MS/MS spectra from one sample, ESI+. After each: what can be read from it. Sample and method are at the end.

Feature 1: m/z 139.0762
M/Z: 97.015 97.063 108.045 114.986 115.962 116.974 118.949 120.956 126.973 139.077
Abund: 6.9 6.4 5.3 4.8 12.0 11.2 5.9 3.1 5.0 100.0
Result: Composition C8H11O2+; not identified further. This scan alone may not settle the call. RT = 8.6 min

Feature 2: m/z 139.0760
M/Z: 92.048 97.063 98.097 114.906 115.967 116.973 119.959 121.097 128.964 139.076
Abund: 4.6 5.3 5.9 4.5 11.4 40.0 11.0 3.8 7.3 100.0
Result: Best ion formula, uncertain: C8H11O2+. RT = 8.6 min

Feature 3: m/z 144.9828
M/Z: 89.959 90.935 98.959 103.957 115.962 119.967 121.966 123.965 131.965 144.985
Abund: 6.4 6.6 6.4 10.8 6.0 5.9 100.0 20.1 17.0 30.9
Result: Reads as inorganic or metal-containing ion. Estimated probability 0.80. RT = 8.8 min

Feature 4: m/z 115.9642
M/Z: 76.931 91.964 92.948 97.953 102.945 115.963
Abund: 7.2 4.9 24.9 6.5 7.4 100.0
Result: Reads as inorganic or metal-containing ion. This scan alone may not settle the call. Estimated probability 0.58. RT = 8.4 min

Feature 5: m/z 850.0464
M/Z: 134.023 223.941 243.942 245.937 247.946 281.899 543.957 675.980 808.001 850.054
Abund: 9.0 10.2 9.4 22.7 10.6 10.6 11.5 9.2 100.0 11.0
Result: Mass differences fit C3H6 to 808.001. No formula scored well. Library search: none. RT = 8.4 min

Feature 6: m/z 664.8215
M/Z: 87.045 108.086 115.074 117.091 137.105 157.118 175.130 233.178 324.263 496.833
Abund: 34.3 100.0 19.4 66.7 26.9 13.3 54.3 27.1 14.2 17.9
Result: By mass alone: 87.045 C4H7O2+. No formula scored well. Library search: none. RT = 8.2 min

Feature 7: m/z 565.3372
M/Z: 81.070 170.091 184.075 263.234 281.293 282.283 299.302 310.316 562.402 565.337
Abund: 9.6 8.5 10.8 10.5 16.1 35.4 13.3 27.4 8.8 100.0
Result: By mass alone: 81.070 C6H9+. No formula scored well. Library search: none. RT = 8.7 min

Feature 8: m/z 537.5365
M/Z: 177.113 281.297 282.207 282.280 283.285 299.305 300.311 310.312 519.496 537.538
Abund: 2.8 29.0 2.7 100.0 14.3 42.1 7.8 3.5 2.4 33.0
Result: [M+H]+ of C34H68N2O2; a weak lead is N-[2-(hexadecanoylamino)ethyl]hexadecanamide, CCCCCCCCCCCCCCCC(=O)NCCNC(=O)CCCCCCCCCCCCCCC or something close to it. Class: Fatty Acyls. Estimated probability 0.65. RT = 8.4 min.
Peak formulas, by exact mass: m/z 537.538 precursor; m/z 299.305 C18H39N2O+; m/z 282.280 C18H36NO+; m/z 281.297 C18H37N2+
Structure candidates for C34H68N2O2 [M+H]+, most likely first: 65% N-[2-(hexadecanoylamino)ethyl]hexadecanamide, CCCCCCCCCCCCCCCC(=O)NCCNC(=O)CCCCCCCCCCCCCCC; 35% not listed

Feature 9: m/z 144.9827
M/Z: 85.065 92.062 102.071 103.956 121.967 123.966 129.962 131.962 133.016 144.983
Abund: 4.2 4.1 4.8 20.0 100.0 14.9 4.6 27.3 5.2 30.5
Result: Likely iron adduct ion: FeC3H7NO2+. This scan alone may not settle the call. Estimated probability 0.93. RT = 8.8 min

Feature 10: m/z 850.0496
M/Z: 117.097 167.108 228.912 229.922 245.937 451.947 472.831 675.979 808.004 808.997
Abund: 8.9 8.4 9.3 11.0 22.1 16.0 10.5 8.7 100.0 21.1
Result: Mass differences fit C3H6 to 808.004. By mass alone: 167.108 C10H15O2+. No formula scored well. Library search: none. RT = 8.5 min

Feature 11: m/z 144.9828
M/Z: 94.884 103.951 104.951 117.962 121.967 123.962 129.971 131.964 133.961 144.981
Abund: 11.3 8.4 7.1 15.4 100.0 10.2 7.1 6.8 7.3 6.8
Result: Reads as inorganic or metal-containing ion. Estimated probability 0.80. RT = 8.3 min

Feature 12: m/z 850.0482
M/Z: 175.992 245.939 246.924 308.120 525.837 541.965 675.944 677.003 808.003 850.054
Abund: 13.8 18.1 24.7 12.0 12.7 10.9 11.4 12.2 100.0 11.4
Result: Mass differences fit C3H6 to 808.003. No formula scored well. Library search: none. RT = 8.4 min

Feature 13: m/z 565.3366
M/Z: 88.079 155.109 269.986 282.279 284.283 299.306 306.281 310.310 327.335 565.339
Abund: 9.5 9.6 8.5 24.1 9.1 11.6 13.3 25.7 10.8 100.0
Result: No formula scored well. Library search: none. RT = 8.7 min

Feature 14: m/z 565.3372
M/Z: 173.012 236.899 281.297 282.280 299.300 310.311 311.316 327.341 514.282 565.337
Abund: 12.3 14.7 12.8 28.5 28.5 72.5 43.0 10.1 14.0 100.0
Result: No formula scored well. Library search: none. RT = 8.3 min

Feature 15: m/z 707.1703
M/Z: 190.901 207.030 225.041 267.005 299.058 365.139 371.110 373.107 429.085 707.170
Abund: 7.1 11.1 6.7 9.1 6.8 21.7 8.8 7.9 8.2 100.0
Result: No formula scored well. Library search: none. RT = 8.4 min

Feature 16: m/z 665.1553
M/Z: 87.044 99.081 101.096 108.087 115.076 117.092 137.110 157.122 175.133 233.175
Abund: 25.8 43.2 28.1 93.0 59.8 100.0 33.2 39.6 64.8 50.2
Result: By mass alone: 117.092 C6H13O2+, 115.076 C6H11O2+, 99.081 C6H11O+, 87.044 C4H7O2+. No formula scored well. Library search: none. RT = 8.3 min

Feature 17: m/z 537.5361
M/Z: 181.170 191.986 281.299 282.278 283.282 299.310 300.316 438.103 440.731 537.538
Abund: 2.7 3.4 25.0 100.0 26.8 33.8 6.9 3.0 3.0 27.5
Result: C34H69N2O2+; most likely C34H68N2O2 as [M+H]+. No structure assigned. This scan alone may not settle the call. Estimated probability 0.76. RT = 8.4 min.
Peak formulas, by exact mass: m/z 537.538 precursor; m/z 282.278 C18H36NO+
Structure candidates for C34H68N2O2 [M+H]+, most likely first: 28% N-[2-(hexadecanoylamino)ethyl]hexadecanamide, CCCCCCCCCCCCCCCC(=O)NCCNC(=O)CCCCCCCCCCCCCCC; 3% 2-hexyl-N-[2-(2-hexyldecanoylamino)ethyl]decanamide, CCCCCCCCC(CCCCCC)C(=O)NCCNC(=O)C(CCCCCC)CCCCCCCC; 69% not listed

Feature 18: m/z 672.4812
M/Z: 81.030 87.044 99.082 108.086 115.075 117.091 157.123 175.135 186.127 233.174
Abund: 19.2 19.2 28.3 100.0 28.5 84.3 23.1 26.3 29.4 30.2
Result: By mass alone: 99.082 C6H11O+, 87.044 C4H7O2+. No formula scored well. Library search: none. RT = 8.3 min

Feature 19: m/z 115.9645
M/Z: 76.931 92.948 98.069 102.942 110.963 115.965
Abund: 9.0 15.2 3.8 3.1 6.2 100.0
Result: Reads as inorganic or metal-containing ion. Estimated probability 0.80. RT = 8.5 min

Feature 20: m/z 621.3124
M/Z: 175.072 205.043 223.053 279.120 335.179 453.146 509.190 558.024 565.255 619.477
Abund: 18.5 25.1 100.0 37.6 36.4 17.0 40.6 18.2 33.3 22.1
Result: Composition C33H51O7P2+; not identified further. This scan alone may not settle the call. RT = 8.2 min

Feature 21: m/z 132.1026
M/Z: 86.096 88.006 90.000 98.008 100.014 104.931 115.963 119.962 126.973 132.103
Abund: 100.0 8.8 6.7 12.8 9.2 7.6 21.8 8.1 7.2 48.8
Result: [M+H]+ of C6H13NO2; a weak lead is Leucine, CC(C)CC(N)C(=O)O or something close to it. Class: Carboxylic acids and derivatives. Estimated probability 0.51. RT = 8.5 min.
Peak formulas, by exact mass: m/z 132.103 precursor; m/z 86.096 C5H12N+ (loss of CH2O2)
Structure candidates for C6H13NO2 [M+H]+, most likely first: 51% Leucine, CC(C)CC(N)C(=O)O; 7% Isoleucine, CCC(C)C(N)C(=O)O; 42% not listed

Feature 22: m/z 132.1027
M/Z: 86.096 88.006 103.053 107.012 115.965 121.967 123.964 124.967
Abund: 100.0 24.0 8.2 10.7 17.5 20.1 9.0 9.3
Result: [M+H]+ of C6H13NO2; a weak lead is Leucine, CC(C)CC(N)C(=O)O or something close to it. Class: Carboxylic acids and derivatives. Estimated probability 0.67. RT = 8.5 min.
Peak formulas, by exact mass: m/z 86.096 C5H12N+ (loss of CH2O2)
Structure candidates for C6H13NO2 [M+H]+, most likely first: 67% Leucine, CC(C)CC(N)C(=O)O; 6% Isoleucine, CCC(C)C(N)C(=O)O; 27% not listed

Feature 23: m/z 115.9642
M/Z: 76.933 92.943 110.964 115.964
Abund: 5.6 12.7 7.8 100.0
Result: Reads as inorganic or metal-containing ion. This scan alone may not settle the call. Estimated probability 0.70. RT = 8.4 min

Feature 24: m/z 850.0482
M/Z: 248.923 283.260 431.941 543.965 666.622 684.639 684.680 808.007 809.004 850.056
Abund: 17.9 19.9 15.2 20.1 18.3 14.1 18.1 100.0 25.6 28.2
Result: No formula scored well. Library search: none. RT = 8.6 min

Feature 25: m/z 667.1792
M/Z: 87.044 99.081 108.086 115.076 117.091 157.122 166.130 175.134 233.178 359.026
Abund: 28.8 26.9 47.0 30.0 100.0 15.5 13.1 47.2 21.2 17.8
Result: Reads as siloxane background ion. This scan alone may not settle the call. Estimated probability 0.93. RT = 8.5 min

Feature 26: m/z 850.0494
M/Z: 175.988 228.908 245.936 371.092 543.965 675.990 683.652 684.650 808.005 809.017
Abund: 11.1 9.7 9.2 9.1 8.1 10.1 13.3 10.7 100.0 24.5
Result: Mass differences fit C3H6 to 808.005. No formula scored well. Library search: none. RT = 8.6 min

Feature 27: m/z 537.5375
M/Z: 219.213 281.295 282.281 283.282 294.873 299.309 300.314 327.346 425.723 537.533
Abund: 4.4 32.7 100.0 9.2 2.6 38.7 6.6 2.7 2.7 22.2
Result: C34H69N2O2+; most likely C34H68N2O2 as [M+H]+. No structure assigned. This scan alone may not settle the call. Estimated probability 0.76. RT = 8.4 min.
Peak formulas, by exact mass: m/z 537.533 precursor; m/z 282.281 C18H36NO+; m/z 281.295 C18H37N2+
Structure candidates for C34H68N2O2 [M+H]+, most likely first: 28% N-[2-(hexadecanoylamino)ethyl]hexadecanamide, CCCCCCCCCCCCCCCC(=O)NCCNC(=O)CCCCCCCCCCCCCCC; 3% 2-hexyl-N-[2-(2-hexyldecanoylamino)ethyl]decanamide, CCCCCCCCC(CCCCCC)C(=O)NCCNC(=O)C(CCCCCC)CCCCCCCC; 69% not listed

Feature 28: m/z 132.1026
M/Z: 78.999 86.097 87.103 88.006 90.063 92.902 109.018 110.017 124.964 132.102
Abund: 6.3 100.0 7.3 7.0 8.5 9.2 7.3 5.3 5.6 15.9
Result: C6H14NO2+; most likely C6H13NO2 as [M+H]+. No structure assigned. Class: Carboxylic acids and derivatives. This scan alone may not settle the call. Estimated probability 0.93. RT = 8.5 min.
Peak formulas, by exact mass: m/z 132.102 precursor; m/z 86.097 C5H12N+ (loss of CH2O2)
Structure candidates for C6H13NO2 [M+H]+, most likely first: 47% Leucine, CC(C)CC(N)C(=O)O; 6% Isoleucine, CCC(C)C(N)C(=O)O; 47% not listed

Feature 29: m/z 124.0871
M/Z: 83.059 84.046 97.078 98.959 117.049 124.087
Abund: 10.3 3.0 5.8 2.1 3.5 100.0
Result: Composition C6H10N3+; not identified further. RT = 8.3 min

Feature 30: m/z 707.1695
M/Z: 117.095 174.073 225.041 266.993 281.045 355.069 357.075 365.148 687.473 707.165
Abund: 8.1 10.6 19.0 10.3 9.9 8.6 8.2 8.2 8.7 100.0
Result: No formula scored well. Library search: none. RT = 8.5 min

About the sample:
MS platform: maXis
Study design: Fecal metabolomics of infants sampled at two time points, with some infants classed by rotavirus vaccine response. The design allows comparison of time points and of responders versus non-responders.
Run type: blank
Title: CMI - UVA Fecal Metabolomics 10.11.2018
Tags: CMI, GNPS, Fecal, Metabolomics
